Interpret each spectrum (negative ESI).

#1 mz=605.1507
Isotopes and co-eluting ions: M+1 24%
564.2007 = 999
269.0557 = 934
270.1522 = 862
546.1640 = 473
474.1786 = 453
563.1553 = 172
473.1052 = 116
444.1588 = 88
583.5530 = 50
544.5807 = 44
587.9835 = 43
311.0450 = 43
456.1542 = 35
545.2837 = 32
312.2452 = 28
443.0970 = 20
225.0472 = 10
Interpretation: Ion formula C28H29O15-; adduct and structure open. A better scan would help confirm this. Some main peaks are unassigned, so the spectrum may be mixed. Retention 3666 s. Collision energy 35.

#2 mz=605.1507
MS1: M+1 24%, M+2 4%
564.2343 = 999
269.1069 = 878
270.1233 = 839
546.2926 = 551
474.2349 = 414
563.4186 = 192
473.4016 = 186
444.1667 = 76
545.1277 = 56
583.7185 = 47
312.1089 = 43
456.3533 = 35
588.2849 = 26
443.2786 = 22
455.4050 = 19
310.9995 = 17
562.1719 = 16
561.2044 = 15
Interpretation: Ion formula probably C28H29O15-. A better scan would help confirm this. Some main peaks are unassigned, so the spectrum may be mixed. Retention 3631 s. Collision energy 35.

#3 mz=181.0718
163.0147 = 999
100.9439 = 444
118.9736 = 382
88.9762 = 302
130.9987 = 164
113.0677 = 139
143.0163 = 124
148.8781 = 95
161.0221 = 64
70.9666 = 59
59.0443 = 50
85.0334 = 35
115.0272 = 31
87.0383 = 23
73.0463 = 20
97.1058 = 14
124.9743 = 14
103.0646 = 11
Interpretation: Ion formula probably C6H13O6-. A better scan would help confirm this. Some main peaks are unassigned, so the spectrum may be mixed. The spectrum may be mixed. Retention 3666 s. Collision energy 35.

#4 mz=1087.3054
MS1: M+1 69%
923.1667 = 999
717.2770 = 997 [C36H45O15-]
761.0654 = 888 [C35H21O20-]
779.2198 = 495 [C39H39O17-]
1069.1157 = 267
943.0809 = 239
617.2587 = 167 [C32H41O12-]
469.2802 = 143
1042.7297 = 140
635.2423 = 125
615.4059 = 90
659.1484 = 87 [C27H31O19-]
1043.4398 = 77
861.2523 = 68 [C51H41O13-]
325.0134 = 68
924.9342 = 66
327.3150 = 63
699.0538 = 57
Interpretation: Ion formula probably C54H55O24-. A better scan would help confirm this. Retention 3628 s. Collision energy 35.

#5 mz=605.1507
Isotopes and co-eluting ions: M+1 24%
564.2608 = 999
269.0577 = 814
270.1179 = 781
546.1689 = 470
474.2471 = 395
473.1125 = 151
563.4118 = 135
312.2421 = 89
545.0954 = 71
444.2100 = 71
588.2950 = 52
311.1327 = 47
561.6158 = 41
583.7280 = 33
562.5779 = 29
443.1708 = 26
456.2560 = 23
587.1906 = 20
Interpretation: Ion formula C28H29O15-; adduct and structure open. A better scan would help confirm this. Some main peaks are unassigned, so the spectrum may be mixed. Retention 3594 s. Collision energy 35.

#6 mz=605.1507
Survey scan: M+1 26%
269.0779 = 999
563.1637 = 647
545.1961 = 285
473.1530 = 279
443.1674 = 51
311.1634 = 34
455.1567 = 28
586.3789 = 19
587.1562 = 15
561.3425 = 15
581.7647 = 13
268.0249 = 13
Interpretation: Ion formula probably C28H29O15-. A better scan would help confirm this. Some main peaks are unassigned, so the spectrum may be mixed. Retention 3649 s. Collision energy 35.

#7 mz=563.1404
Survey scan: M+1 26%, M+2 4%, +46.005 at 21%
269.0673 = 999 [C12H13O7-]
431.2602 = 173
443.1590 = 32
311.2809 = 29
413.2130 = 14
519.1262 = 13
Interpretation: Ion formula probably C26H27O14-. Retention 3633 s. Collision energy 35.

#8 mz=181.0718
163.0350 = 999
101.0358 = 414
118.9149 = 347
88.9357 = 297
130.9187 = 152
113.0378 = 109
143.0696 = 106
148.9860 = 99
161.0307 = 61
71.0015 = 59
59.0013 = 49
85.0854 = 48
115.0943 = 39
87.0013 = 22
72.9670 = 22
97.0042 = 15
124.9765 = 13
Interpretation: Ion formula probably C6H13O6-. A better scan would help confirm this. Some main peaks are unassigned, so the spectrum may be mixed. The spectrum may be mixed. Retention 3633 s. Collision energy 35.

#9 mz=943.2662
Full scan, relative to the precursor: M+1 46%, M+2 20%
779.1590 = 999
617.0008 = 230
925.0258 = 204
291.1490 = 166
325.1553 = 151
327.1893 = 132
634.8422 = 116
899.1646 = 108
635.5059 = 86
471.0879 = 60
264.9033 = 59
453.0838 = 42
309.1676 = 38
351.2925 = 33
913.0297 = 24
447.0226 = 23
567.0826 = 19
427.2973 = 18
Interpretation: Ion formula probably C48H47O20-. A better scan would help confirm this. Retention 3612 s. Collision energy 35.

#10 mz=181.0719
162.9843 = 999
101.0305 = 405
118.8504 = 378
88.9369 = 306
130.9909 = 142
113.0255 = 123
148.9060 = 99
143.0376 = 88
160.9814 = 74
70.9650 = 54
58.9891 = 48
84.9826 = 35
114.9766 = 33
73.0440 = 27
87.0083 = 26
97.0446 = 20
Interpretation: Ion formula probably C6H13O6-. A better scan would help confirm this. Some main peaks are unassigned, so the spectrum may be mixed. Retention 3596 s. Collision energy 35.

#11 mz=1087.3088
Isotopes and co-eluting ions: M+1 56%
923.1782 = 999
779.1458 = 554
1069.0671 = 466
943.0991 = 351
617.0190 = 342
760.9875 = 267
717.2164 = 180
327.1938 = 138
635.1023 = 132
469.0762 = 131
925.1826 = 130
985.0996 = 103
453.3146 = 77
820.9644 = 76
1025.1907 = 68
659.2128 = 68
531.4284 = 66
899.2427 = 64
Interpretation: Ion formula probably C54H55O24-. Some main peaks are unassigned, so the spectrum may be mixed. Retention 3593 s. Collision energy 35.

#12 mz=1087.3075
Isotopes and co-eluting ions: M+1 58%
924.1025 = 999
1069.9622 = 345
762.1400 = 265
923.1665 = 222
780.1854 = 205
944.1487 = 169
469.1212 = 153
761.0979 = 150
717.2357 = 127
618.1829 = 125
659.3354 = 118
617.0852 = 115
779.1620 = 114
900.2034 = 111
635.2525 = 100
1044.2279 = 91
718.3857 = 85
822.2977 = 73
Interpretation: Ion formula probably C54H55O24-. A better scan would help confirm this. Some main peaks are unassigned, so the spectrum may be mixed. Retention 3563 s. Collision energy 35.

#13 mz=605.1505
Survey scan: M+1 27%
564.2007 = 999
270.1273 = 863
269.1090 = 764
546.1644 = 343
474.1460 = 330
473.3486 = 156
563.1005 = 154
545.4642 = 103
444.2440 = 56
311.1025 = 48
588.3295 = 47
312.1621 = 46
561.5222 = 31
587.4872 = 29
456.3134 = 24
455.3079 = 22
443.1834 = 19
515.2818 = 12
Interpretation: Ion formula C28H29O15-; adduct and structure open. A better scan would help confirm this. Some main peaks are unassigned, so the spectrum may be mixed. Retention 3599 s. Collision energy 35.

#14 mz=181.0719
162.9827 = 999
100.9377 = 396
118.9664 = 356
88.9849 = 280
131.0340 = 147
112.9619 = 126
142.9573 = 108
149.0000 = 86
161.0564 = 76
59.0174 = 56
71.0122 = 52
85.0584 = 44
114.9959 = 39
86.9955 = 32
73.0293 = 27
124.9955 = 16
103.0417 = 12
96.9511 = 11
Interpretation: Ion formula probably C6H13O6-. A better scan would help confirm this. Some main peaks are unassigned, so the spectrum may be mixed. The spectrum may be mixed. Retention 3566 s. Collision energy 35.

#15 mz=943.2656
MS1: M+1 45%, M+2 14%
780.2424 = 999 [C43H40O14-•]
779.2449 = 372
325.1118 = 253
618.0968 = 153
636.4096 = 133
291.1745 = 133 [C21H23O-]
900.4877 = 115
326.1535 = 100 [C20H22O4-•]
856.1771 = 68
427.4068 = 65
471.2346 = 59 [C34H31O2-]
292.1953 = 43
885.6623 = 40
916.8812 = 28
635.2233 = 23
868.7629 = 23
574.2709 = 23
858.7868 = 23
Interpretation: Ion formula probably C48H47O20-. A better scan would help confirm this. Retention 3647 s. Collision energy 35.

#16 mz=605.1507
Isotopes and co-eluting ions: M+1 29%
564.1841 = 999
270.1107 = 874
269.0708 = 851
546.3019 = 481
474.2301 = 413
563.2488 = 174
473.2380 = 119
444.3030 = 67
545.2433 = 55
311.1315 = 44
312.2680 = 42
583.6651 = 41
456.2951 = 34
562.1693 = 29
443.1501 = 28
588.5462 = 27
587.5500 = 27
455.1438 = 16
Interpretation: Ion formula probably C28H29O15-. A better scan would help confirm this. Some main peaks are unassigned, so the spectrum may be mixed. Retention 3634 s. Collision energy 35.

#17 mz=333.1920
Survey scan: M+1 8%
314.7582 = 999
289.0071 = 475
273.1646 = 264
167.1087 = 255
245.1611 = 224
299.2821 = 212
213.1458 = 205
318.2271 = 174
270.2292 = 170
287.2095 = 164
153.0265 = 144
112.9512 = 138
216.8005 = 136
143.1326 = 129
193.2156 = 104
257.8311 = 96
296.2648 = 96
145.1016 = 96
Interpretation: Ion formula probably C16H29O7-. Some main peaks are unassigned, so the spectrum may be mixed. Retention 3568 s. Collision energy 35.

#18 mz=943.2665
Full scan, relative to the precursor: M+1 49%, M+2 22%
779.1815 = 999 [C38H35O18-]
325.1298 = 278 [C16H21O7-]
617.0490 = 197
291.0861 = 155
925.0296 = 80
634.9783 = 61
797.0447 = 44
453.2104 = 36
567.2963 = 30
573.2314 = 25
913.5804 = 24
309.0405 = 21
411.1197 = 19
597.7558 = 19
899.4625 = 19
327.2456 = 16
471.0209 = 14
631.0751 = 14
Interpretation: Ion formula probably C48H47O20-. A better scan would help confirm this. Retention 3650 s. Collision energy 35.

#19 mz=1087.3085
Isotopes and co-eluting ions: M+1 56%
924.2277 = 999 [C51H40O17-•]
780.2032 = 599 [C42H36O15-•]
1070.0464 = 567
944.1688 = 469 [C45H36O23-•]
926.1809 = 247
718.2410 = 236
1044.2163 = 214
943.3065 = 202 [C49H51O19-]
923.0051 = 185
327.1464 = 146 [C16H23O7-]
617.9604 = 140
986.0552 = 139
635.2706 = 133 [C32H43O13-]
636.3433 = 128 [C41H48O6-•]
469.2427 = 123 [C24H37O9-]
760.7922 = 106
762.0719 = 104 [C35H22O20-•]
778.9965 = 101
Interpretation: Ion formula probably C54H55O24-. Retention 3597 s. Collision energy 35.

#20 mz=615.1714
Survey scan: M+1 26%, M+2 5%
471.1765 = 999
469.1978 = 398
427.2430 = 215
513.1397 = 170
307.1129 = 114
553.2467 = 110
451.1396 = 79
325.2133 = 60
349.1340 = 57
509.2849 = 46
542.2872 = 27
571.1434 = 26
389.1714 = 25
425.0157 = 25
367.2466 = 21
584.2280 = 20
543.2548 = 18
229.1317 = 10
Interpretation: Tentative formulas, best first: C22H37N2O14P2-, score 0.24. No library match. Retention 3569 s. Collision energy 35.

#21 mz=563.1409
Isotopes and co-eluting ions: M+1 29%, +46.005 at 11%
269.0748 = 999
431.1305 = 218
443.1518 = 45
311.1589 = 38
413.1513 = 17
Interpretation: Tentative formulas, best first: C18H33N2O14P2-, score 0.09. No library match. Retention 3592 s. Collision energy 35.

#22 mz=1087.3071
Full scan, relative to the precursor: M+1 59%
717.1968 = 999 [C41H33O12-]
761.0793 = 604
923.2195 = 375 [C51H39O17-]
469.1897 = 155
779.2054 = 76 [C35H39O20-]
1043.1125 = 64
617.2834 = 52
1068.9907 = 51
943.4039 = 49
957.1837 = 42
325.1447 = 30
1015.7062 = 27
998.9358 = 26
1041.9705 = 22
574.1423 = 22
1025.2859 = 17
658.8202 = 16
471.1054 = 15
Interpretation: Ion formula probably C54H55O24-. A better scan would help confirm this. Retention 3663 s. Collision energy 35.

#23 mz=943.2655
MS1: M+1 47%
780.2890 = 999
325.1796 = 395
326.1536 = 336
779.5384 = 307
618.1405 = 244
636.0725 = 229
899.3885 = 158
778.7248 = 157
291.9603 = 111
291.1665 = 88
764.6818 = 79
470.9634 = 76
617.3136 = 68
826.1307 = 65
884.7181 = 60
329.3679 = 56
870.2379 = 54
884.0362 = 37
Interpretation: Ion formula probably C48H47O20-. A better scan would help confirm this. Some main peaks are unassigned, so the spectrum may be mixed. Retention 3639 s. Collision energy 35.

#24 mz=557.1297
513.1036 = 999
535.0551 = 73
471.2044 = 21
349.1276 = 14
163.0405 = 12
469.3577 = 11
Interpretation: Tentative formulas, best first: C27H25O13-, score 0.62. The first would be C27H26O13 as [M-H]-. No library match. Retention 3644 s. Collision energy 35.

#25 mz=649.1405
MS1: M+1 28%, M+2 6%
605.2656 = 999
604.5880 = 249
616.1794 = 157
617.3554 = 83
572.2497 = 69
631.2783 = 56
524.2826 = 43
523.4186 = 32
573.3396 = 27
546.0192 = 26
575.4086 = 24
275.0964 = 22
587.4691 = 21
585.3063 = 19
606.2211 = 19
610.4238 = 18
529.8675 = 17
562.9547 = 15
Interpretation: Ion formula probably C29H29O17-. A better scan would help confirm this. Some main peaks are unassigned, so the spectrum may be mixed. Retention 3580 s. Collision energy 35.

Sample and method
Listed for the study as a whole: Petroselinum crispum, blank sample
Mass spectrometer: LTQ-FT (Thermo Fisher Scientific)
Sample metadata: cultivar: Paramount; tissue: shoot; organism: Petroselinum crispum; treatment: greenhouse grown, 15N labeled
Study: LC-MS analysis of parsley
Repository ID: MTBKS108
